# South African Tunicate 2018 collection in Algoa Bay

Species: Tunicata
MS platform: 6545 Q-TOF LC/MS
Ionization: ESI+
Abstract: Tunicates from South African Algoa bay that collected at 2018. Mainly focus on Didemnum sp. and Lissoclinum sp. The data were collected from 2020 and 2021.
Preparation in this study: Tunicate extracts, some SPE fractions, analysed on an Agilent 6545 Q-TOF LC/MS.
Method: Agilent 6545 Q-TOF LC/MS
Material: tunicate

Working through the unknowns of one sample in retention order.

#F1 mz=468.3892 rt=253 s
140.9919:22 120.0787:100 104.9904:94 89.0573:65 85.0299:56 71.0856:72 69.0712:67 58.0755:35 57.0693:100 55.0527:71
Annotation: [M+NH4]+ of C24H50O7; probably Hexaethylene glycol monododecyl ether, CCCCCCCCCCCCOCCOCCOCCOCCOCCOCCO or a near isomer.

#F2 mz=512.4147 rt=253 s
498.3894:8 496.3904:18 495.3843:18 408.3418:11 169.1919:8 133.0862:54[C6H13O3+] 97.1004:13[C7H13+] 89.0596:100[C4H9O2+] 71.0845:20[C5H11+] 57.0687:14
Annotation: Ion C26H58NO8+, likely [M+NH4]+ of C26H54O8; structure open. This scan alone may not settle the call.
Possible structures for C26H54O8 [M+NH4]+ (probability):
Dodecylheptaglycol, CCCCCCCCCCCCOCCOCCOCCOCCOCCOCCOCCO: 31%
CCCCCCOCCOCCOCCOCCOCCOCCOCCOCCCCCC: 4%
not listed: 65%

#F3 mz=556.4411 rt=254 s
539.4143:17[C28H59O9+ (loss of NH3)] 539.2946:11 372.2314:17 243.1556:17 221.1369:20 133.0836:22 129.0552:22[C6H9O3+] 113.1320:14[C8H17+] 89.0599:100[C4H9O2+] 85.1002:19[C6H13+]
Annotation: [M+NH4]+ of C28H58O9; probably Octaethylene glycol monododecyl ether, CCCCCCCCCCCCOCCOCCOCCOCCOCCOCCOCCOCCO or a near isomer. Class: Organooxygen compounds.
Possible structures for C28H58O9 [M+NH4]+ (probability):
Octaethylene glycol monododecyl ether, CCCCCCCCCCCCOCCOCCOCCOCCOCCOCCOCCOCCO: 74%
not listed: 26%

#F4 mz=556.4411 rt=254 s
425.1257:13 199.1246:4 177.1100:11 133.0856:27[C6H13O3+] 121.0996:1 89.0592:100[C4H9O2+] 87.0427:13 73.0634:8 59.0493:13[C3H7O+] 57.0704:18[C4H9+]
Annotation: [M+NH4]+ of C28H58O9; a weak lead is Octaethylene glycol monododecyl ether, CCCCCCCCCCCCOCCOCCOCCOCCOCCOCCOCCOCCO or something close to it. Class: Organooxygen compounds.
Possible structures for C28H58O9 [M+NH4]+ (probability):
Octaethylene glycol monododecyl ether, CCCCCCCCCCCCOCCOCCOCCOCCOCCOCCOCCOCCO: 47%
not listed: 53%

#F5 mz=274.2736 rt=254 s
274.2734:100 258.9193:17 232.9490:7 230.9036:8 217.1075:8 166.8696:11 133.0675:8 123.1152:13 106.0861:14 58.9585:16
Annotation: Tentative composition C16H36NO2+.

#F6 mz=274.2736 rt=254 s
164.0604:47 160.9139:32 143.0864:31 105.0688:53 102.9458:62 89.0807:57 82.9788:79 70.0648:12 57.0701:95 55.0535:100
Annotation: The ion is C16H36NO2+.

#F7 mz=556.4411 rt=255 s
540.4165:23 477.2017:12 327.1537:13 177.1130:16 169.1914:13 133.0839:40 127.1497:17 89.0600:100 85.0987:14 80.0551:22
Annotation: Ion C28H62NO9+, likely [M+NH4]+ of C28H58O9; structure open. Much of the strong signal is not assigned to this ion.

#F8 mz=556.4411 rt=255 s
410.0162:7 406.7295:6 134.0878:12 133.0847:17 90.0619:10 89.0595:79[C4H9O2+] 71.0841:22 69.0708:8[C5H9+] 59.0485:15[C3H7O+] 57.0698:100[C4H9+]
Annotation: Ion C28H62NO9+, likely [M+NH4]+ of C28H58O9; structure open. This scan alone may not settle the call.
Possible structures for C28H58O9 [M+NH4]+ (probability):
Octaethylene glycol monododecyl ether, CCCCCCCCCCCCOCCOCCOCCOCCOCCOCCOCCOCCO: 45%
CCCCCCOCCOCCOCCOCCOCCOCCOCCOCCOCCCCCC: 3%
not listed: 52%

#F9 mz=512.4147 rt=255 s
496.3896:20 495.3917:28 328.2027:32 327.2003:34[C14H31O8+] 177.1113:31[C8H17O4+] 170.1962:17 133.0852:80[C6H13O3+] 99.1163:26[C7H15+] 89.0598:100[C4H9O2+] 71.0862:17[C5H11+]
Annotation: Ion C26H58NO8+, likely [M+NH4]+ of C26H54O8; structure open. Class: Organooxygen compounds.
Possible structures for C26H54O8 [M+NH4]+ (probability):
Dodecylheptaglycol, CCCCCCCCCCCCOCCOCCOCCOCCOCCOCCOCCO: 30%
CCCCCCCCCCC(C)OCCOCCOCCOCCOCCOCCOCCO (in silico): 5%
not listed: 65%

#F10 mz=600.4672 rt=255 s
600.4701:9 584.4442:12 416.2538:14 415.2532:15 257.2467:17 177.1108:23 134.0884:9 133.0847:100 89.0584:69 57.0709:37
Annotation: The ion is C30H66NO10+. This scan alone may not settle the call.

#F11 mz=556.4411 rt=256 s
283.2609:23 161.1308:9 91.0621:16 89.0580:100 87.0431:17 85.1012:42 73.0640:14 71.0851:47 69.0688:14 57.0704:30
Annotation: The ion is C28H62NO9+.

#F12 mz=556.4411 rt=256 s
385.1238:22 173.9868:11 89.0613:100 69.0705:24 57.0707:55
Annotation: Tentative composition C28H62NO9+. Much of the strong signal is not assigned to this ion.

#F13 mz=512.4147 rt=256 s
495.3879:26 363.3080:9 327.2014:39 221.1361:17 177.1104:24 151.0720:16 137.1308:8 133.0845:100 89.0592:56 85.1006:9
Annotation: The ion is C26H58NO8+. This scan alone may not settle the call.

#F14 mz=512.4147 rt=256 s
186.1050:9 108.1319:3 89.0594:100[C4H9O2+] 87.0441:28[C4H7O2+] 72.0915:17 57.0713:9
Annotation: Tentative composition C26H58NO8+.
Possible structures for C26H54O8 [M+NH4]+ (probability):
Dodecylheptaglycol, CCCCCCCCCCCCOCCOCCOCCOCCOCCOCCOCCO: 30%
CCCCCCOCCOCCOCCOCCOCCOCCOCCOCCCCCC: 7%
not listed: 63%

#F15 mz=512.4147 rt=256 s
373.0717:16 207.0341:10 170.9578:26 90.0627:48 89.0854:1 89.0597:100[C4H9O2+] 85.1006:45[C6H13+] 57.0716:22
Annotation: Ion C26H58NO8+, likely [M+NH4]+ of C26H54O8; structure open. This scan alone may not settle the call.
Possible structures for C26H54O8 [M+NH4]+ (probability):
Dodecylheptaglycol, CCCCCCCCCCCCOCCOCCOCCOCCOCCOCCOCCO: 40%
not listed: 60%

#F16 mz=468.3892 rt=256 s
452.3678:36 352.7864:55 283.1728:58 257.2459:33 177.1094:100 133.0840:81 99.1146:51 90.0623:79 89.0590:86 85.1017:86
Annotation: Tentative composition C24H54NO7+. Much of the strong signal is not assigned to this ion.

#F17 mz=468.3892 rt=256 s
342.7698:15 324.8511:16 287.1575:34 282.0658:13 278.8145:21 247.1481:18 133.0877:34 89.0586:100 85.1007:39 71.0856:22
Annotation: Tentative composition C24H54NO7+.

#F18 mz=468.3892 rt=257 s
262.8557:18 237.0168:20 216.1773:47 89.0592:42 67.0752:3 67.0533:71[C5H7+] 57.0702:100[C4H9+]
Annotation: Tentative composition C24H54NO7+.
Possible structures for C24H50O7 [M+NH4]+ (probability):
Hexaethylene glycol monododecyl ether, CCCCCCCCCCCCOCCOCCOCCOCCOCCOCCO: 23%
CCCCOCCOC(CC)CC(CC(C)OCCOCCOCC)OCCOCC: 3%
not listed: 74%

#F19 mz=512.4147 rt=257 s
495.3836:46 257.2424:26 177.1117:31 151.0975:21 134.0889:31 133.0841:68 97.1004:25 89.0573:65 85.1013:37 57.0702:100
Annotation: The ion is C26H58NO8+. This scan alone may not settle the call.

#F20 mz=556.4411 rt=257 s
539.4127:19[C28H59O9+ (loss of NH3)] 451.3617:16[C24H51O7+] 394.9652:18 177.1115:18[C8H17O4+] 133.0853:100[C6H13O3+] 127.0395:18[C6H7O3+] 111.1140:25 89.0586:87 87.0423:29 85.1010:20[C6H13+]
Annotation: [M+NH4]+ of C28H58O9; a weak lead is Octaethylene glycol monododecyl ether, CCCCCCCCCCCCOCCOCCOCCOCCOCCOCCOCCOCCO or something close to it. Class: Organooxygen compounds.
Possible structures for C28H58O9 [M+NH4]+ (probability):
Octaethylene glycol monododecyl ether, CCCCCCCCCCCCOCCOCCOCCOCCOCCOCCOCCOCCO: 54%
not listed: 46%

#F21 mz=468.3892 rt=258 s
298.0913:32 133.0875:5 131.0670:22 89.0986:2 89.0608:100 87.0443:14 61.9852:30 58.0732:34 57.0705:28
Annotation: Tentative composition C24H54NO7+.

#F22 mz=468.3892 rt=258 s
322.7759:36 266.0713:5 182.9335:7 170.9896:6 98.1022:76 89.0594:31 57.0695:100[C4H9+]
Annotation: Tentative composition C24H54NO7+.
Possible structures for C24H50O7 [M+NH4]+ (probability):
Hexaethylene glycol monododecyl ether, CCCCCCCCCCCCOCCOCCOCCOCCOCCOCCO: 39%
not listed: 61%

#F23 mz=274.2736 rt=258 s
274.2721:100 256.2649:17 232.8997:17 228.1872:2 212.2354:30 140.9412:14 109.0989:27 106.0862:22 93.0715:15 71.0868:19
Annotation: Ion C16H36NO2+, likely [M+H]+ of C16H35NO2; structure open.

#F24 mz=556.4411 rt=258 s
177.1115:32[C8H17O4+] 133.0866:25[C6H13O3+] 89.0589:87[C4H9O2+] 88.0495:21 86.1036:28 73.0638:9[C4H9O+] 71.0871:26 59.0494:27[C3H7O+] 57.0696:100[C4H9+] 55.0532:30
Annotation: [M+NH4]+ of C28H58O9; a weak lead is Octaethylene glycol monododecyl ether, CCCCCCCCCCCCOCCOCCOCCOCCOCCOCCOCCOCCO or something close to it.
Possible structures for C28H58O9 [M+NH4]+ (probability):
Octaethylene glycol monododecyl ether, CCCCCCCCCCCCOCCOCCOCCOCCOCCOCCOCCOCCO: 69%
not listed: 31%

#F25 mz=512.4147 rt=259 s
495.3837:17 469.7195:26 327.1994:59[C14H31O8+] 258.2493:16 133.0854:60[C6H13O3+] 117.0886:48 89.0589:100[C4H9O2+] 86.1027:17 85.1011:31[C6H13+] 57.0692:16[C4H9+]
Annotation: Ion C26H58NO8+, likely [M+NH4]+ of C26H54O8; structure open. Class: Organooxygen compounds.
Possible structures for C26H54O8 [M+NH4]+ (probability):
Dodecylheptaglycol, CCCCCCCCCCCCOCCOCCOCCOCCOCCOCCOCCO: 38%
CCCCCCOCCOCCOCCOCCOCCOCCOCCOCCCCCC: 4%
not listed: 58%

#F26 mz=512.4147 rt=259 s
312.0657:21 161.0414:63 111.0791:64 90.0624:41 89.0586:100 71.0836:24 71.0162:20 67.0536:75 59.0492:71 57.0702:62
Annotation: Ion C26H58NO8+, likely [M+NH4]+ of C26H54O8; structure open.

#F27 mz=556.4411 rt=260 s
479.3286:17 377.1295:20 281.2424:15 177.1097:16 133.0850:33[C6H13O3+] 97.1004:37[C7H13+] 89.0596:99[C4H9O2+] 85.1012:58[C6H13+] 71.0845:100 57.0684:19
Annotation: Ion C28H62NO9+, likely [M+NH4]+ of C28H58O9; structure open. This scan alone may not settle the call.
Possible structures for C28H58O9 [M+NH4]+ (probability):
Octaethylene glycol monododecyl ether, CCCCCCCCCCCCOCCOCCOCCOCCOCCOCCOCCOCCO: 45%
CCCCCCOCCOCCOCCOCCOCCOCCOCCOCCOCCCCCC: 4%
not listed: 51%

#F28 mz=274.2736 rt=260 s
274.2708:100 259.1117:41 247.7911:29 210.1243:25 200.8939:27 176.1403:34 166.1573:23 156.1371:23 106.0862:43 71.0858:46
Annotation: Fragments with one fitting formula: 106.0862 C4H12NO2+, 71.0858 C5H11+. No formula scored well. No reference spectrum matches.

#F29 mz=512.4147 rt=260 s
495.3852:19 327.2003:16[C14H31O8+] 177.1105:17 134.0865:23 133.0844:97 117.0919:25[C6H13O2+] 89.0591:100[C4H9O2+] 85.1004:17[C6H13+] 73.0652:32[C4H9O+] 71.0850:15[C5H11+]
Annotation: Ion C26H58NO8+, likely [M+NH4]+ of C26H54O8; structure open. This scan alone may not settle the call.
Possible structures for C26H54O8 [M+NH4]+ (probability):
Dodecylheptaglycol, CCCCCCCCCCCCOCCOCCOCCOCCOCCOCCOCCO: 31%
not listed: 69%

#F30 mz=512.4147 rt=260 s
228.8866:5 181.0811:2 168.9453:3 133.0833:80 89.0594:79[C4H9O2+] 87.0445:45[C4H7O2+] 85.1009:34[C6H13+] 71.0867:6 57.0694:100[C4H9+] 55.0528:45
Annotation: [M+NH4]+ of C26H54O8; a weak lead is Dodecylheptaglycol, CCCCCCCCCCCCOCCOCCOCCOCCOCCOCCOCCO or something close to it. Class: Organooxygen compounds.
Possible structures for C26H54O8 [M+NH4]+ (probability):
Dodecylheptaglycol, CCCCCCCCCCCCOCCOCCOCCOCCOCCOCCOCCO: 50%
not listed: 50%

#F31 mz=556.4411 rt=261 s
366.8578:3 336.7859:7 257.0059:2 240.8677:3 133.0868:10[C6H13O3+] 90.0621:35 89.0596:64[C4H9O2+] 85.1012:12[C6H13+] 71.0865:5 57.0702:100[C4H9+]
Annotation: [M+NH4]+ of C28H58O9; probably Octaethylene glycol monododecyl ether, CCCCCCCCCCCCOCCOCCOCCOCCOCCOCCOCCOCCO or a near isomer.
Possible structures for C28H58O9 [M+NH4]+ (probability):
Octaethylene glycol monododecyl ether, CCCCCCCCCCCCOCCOCCOCCOCCOCCOCCOCCOCCO: 71%
not listed: 29%

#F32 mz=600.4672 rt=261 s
585.4457:51 584.4512:20 583.4362:22 178.1115:45 177.1116:27[C8H17O4+] 133.0851:51[C6H13O3+] 117.0875:31 89.0596:100[C4H9O2+] 85.1003:27[C6H13+] 71.0848:39[C5H11+]
Annotation: [M+NH4]+ of C30H62O10; a weak lead is Polidocanol, CCCCCCCCCCCCOCCOCCOCCOCCOCCOCCOCCOCCOCCO or something close to it. Class: Organooxygen compounds.
Possible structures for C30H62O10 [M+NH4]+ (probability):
Polidocanol, CCCCCCCCCCCCOCCOCCOCCOCCOCCOCCOCCOCCOCCO: 54%
CCCCCCCOCCOCCOCCOCCOCCOCCOCCOCCOCCOCCCCC: 4%
not listed: 42%

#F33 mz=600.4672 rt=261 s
584.4254:12 516.2807:6 217.1283:4 177.1097:6 133.0841:8 117.0897:14 90.0630:21 89.0588:100[C4H9O2+] 58.0633:6 57.0702:19[C4H9+]
Annotation: [M+NH4]+ of C30H62O10; probably Polidocanol, CCCCCCCCCCCCOCCOCCOCCOCCOCCOCCOCCOCCOCCO or a near isomer.
Possible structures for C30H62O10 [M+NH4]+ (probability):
Polidocanol, CCCCCCCCCCCCOCCOCCOCCOCCOCCOCCOCCOCCOCCO: 87%
not listed: 13%

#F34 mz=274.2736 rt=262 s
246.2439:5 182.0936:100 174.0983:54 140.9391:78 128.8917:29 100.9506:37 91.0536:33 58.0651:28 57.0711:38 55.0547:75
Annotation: Tentative composition C16H36NO2+. Much of the strong signal is not assigned to this ion.
